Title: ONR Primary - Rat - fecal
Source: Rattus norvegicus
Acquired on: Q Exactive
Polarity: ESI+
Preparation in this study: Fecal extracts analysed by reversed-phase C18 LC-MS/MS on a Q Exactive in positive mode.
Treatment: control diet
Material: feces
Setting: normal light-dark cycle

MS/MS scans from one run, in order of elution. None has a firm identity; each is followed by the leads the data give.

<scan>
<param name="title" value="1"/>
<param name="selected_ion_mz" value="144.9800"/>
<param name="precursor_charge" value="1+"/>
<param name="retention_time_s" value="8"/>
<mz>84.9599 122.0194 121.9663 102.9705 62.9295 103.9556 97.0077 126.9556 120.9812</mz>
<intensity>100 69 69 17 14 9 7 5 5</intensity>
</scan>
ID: Reads as inorganic or metal-containing ion.

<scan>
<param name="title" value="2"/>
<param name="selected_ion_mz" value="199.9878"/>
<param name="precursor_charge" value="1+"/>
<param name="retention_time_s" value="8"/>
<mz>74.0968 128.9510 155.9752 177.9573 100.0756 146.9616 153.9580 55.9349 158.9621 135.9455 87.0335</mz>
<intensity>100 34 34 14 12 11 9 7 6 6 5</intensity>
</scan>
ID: Reads as inorganic or metal-containing ion.

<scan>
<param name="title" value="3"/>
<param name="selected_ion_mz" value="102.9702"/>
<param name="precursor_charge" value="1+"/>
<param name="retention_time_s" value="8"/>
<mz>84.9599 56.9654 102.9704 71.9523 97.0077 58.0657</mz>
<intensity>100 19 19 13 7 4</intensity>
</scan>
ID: Reads as inorganic or metal-containing ion.

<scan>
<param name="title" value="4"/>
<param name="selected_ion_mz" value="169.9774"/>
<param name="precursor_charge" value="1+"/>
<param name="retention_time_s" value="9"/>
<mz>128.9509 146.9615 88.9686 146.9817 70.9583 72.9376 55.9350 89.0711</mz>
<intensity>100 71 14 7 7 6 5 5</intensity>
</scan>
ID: Reads as inorganic or metal-containing ion.

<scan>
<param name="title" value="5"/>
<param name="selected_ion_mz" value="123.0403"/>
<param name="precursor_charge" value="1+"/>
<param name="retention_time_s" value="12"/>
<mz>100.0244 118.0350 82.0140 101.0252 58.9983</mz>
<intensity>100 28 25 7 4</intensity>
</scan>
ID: Likely magnesium adduct ion: MgC4H7N2O+.

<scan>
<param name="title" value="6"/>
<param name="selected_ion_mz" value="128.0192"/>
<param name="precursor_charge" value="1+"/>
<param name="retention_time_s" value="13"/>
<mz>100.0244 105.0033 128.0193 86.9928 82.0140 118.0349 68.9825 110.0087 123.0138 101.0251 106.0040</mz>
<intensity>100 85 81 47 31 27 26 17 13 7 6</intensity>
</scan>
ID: Likely magnesium adduct ion: MgC3H6NO3+.

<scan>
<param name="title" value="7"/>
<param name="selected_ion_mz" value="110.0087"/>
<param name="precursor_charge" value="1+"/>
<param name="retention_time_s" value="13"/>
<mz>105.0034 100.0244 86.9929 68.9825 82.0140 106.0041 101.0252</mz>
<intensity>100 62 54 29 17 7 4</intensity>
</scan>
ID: Likely magnesium adduct ion: MgC3H4NO2+.

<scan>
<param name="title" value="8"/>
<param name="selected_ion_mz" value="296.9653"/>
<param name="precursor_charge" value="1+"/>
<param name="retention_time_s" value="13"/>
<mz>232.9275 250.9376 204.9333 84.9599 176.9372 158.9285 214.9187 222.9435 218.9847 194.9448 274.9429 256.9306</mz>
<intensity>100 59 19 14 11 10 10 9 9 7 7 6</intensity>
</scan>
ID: Reads as inorganic or metal-containing ion.

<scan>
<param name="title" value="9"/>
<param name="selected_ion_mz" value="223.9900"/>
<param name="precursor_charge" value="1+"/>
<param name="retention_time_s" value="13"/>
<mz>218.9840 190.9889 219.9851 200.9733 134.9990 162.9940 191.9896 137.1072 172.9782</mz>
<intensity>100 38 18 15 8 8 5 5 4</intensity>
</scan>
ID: Reads as metal adduct ion.

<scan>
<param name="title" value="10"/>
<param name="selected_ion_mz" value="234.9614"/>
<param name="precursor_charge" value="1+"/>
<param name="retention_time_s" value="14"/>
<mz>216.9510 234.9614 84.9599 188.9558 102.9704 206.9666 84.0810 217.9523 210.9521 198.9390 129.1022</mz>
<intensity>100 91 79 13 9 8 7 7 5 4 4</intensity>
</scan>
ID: Reads as inorganic or metal-containing ion.

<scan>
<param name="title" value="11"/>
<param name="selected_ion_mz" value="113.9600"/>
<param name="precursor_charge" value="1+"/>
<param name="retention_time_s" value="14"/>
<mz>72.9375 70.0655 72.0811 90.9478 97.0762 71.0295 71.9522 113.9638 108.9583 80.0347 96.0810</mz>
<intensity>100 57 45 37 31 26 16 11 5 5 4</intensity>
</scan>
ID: Reads as inorganic or metal-containing ion. This scan alone may not settle the call.

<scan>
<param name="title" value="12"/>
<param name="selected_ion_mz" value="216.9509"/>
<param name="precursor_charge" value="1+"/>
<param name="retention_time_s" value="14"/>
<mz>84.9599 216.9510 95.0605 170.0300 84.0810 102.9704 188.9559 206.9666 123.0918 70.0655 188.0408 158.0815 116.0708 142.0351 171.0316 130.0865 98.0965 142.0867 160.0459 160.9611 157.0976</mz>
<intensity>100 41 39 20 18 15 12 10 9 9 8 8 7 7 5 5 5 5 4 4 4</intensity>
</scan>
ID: Reads as inorganic or metal-containing ion. This scan alone may not settle the call.

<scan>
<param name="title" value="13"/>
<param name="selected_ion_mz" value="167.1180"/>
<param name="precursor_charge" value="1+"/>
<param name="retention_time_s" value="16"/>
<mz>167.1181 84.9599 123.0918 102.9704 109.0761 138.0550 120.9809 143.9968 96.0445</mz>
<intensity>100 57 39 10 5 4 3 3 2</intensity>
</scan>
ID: Best ion formula, uncertain: C9H15N2O+. This scan alone may not settle the call.

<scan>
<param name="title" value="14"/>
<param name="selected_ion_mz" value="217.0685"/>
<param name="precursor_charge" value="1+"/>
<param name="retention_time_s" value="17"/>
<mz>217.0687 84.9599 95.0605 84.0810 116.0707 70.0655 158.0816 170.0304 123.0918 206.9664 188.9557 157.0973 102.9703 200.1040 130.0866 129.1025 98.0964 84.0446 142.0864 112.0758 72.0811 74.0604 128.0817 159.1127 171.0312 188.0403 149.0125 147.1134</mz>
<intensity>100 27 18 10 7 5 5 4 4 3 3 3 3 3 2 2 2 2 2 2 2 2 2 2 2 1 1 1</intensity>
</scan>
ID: Low-mass fragments fit 95.0605 C5H7N2+, 84.0446 C4H6NO+, 74.0604 C3H8NO+, 70.0655 C4H8N+. Possible markers: 70.0655 (proline immonium). No formula scored well. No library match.

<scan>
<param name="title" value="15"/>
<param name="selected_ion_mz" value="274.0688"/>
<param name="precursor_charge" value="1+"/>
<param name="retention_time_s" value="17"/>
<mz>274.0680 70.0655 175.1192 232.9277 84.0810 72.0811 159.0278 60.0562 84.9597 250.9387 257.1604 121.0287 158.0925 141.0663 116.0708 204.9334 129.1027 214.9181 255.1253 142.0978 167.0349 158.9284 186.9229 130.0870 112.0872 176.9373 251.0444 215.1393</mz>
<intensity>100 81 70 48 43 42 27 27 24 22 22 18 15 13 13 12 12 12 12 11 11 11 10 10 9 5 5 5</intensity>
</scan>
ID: Low-mass fragments fit 158.0925 C6H12N3O2+, 141.0663 C6H9N2O2+, 130.0870 C6H12NO2+, 129.1027 C6H13N2O+, 116.0708 C5H10NO2+, 84.0810 C5H10N+, 72.0811 C4H10N+, 70.0655 C4H8N+. Possible markers: 84.0810 (lysine or pipecolate immonium), 70.0655 (proline immonium). No formula scored well. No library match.

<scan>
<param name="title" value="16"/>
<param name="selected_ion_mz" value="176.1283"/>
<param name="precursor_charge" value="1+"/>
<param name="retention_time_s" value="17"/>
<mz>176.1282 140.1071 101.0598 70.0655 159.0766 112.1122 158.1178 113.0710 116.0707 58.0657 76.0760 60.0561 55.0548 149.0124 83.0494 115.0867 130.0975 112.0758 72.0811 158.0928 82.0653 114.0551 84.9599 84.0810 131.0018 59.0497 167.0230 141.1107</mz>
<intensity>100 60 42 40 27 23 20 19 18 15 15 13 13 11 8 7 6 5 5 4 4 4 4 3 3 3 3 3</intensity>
<ann>"precursor" "C8H14NO+ (loss of 2 H2O)" "C5H9O2+ (loss of C3H9NO)" "C4H8N+" "" "C7H14N+ (loss of CH2O2 + H2O)" "C8H16NO2+ (loss of H2O)" "" "C5H10NO2+ (loss of C3H8O)" "C3H8N+" "C3H10NO+" "" "C4H7+" "" "C5H7O+ (loss of C3H11NO2)" "" "" "C6H10NO+ (loss of C2H8O2)" "C4H10N+" "" "C5H8N+ (loss of C3H10O3)" "C5H8NO2+ (loss of C3H10O)" "" "C5H10N+ (loss of C3H8O3)" "" "C3H7O+" "" ""</ann>
</scan>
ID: [M+H]+ of C8H17NO3; best candidate, uncertain: 5-(2-hydroxypropylamino)pentanoic acid, CC(O)CNCCCCC(=O)O.
Ranked candidates for C8H17NO3 [M+H]+: 0.61 5-(2-hydroxypropylamino)pentanoic acid, CC(O)CNCCCCC(=O)O | 0.09 5-(3-hydroxypropylamino)pentanoic acid, O=C(O)CCCCNCCCO | 0.30 other

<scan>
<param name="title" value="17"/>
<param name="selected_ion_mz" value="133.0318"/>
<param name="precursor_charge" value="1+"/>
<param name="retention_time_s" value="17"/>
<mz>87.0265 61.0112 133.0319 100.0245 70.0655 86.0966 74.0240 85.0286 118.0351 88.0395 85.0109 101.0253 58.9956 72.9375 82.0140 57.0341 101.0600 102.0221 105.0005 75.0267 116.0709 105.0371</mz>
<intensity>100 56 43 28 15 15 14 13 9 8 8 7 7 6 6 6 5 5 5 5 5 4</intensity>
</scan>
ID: Mass differences fit CH2O2 to 87.0265, CH4S to 85.0286. Low-mass fragments fit 101.0600 C5H9O2+, 85.0286 C4H5O2+, 57.0341 C3H5O+. No formula scored well. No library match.

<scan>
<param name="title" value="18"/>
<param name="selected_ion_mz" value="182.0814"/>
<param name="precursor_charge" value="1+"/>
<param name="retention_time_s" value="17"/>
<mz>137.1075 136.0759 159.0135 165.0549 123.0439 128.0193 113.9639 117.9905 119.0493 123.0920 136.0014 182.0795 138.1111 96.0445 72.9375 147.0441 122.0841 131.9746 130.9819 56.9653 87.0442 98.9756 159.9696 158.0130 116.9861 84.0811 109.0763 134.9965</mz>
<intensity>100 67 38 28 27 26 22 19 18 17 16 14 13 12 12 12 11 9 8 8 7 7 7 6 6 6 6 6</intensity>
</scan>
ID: Ion formula C9H12NO3+; adduct and structure open. Much of the strong signal is not assigned to this ion.

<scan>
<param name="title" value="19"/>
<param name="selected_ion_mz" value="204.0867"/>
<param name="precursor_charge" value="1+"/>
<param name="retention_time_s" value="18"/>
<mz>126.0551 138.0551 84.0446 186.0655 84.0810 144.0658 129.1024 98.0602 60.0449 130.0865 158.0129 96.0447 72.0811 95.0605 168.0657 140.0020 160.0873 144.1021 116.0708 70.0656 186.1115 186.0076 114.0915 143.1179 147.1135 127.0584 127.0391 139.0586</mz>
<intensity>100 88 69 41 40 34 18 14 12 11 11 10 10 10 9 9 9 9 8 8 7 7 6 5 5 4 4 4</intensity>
<ann>"C6H8NO2+ (loss of C2H6O3)" "C7H8NO2+ (loss of CH6O3)" "C4H6NO+" "" "C5H10N+" "C6H10NO3+ (loss of C2H4O2)" "" "C5H8NO+" "C2H6NO+" "C6H12NO2+ (loss of C2H2O3)" "" "C5H6NO+" "C4H10N+" "" "C8H10NO3+ (loss of 2 H2O)" "" "" "" "C5H10NO2+ (loss of C3H4O3)" "C4H8N+" "" "" "C6H12NO+ (loss of C2H2O4)" "" "" "" "C6H7O3+ (loss of C2H7NO2)" ""</ann>
</scan>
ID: [M+H-H2O]+ of C8H15NO6; a weak lead is N-acetylglucosamine, CC(=O)NC1C(O)OC(CO)C(O)C1O or something close to it.
Ranked candidates for C8H15NO6 [M+H-H2O]+: 0.16 N-acetylglucosamine, CC(=O)NC1C(O)OC(CO)C(O)C1O | 0.05 N-Acetyl-D-Mannosamine, CC(=O)NC(C=O)C(O)C(O)C(O)CO | 0.04 CC(=O)NC1C(O)C(O)OC(CO)C1O | 0.75 other
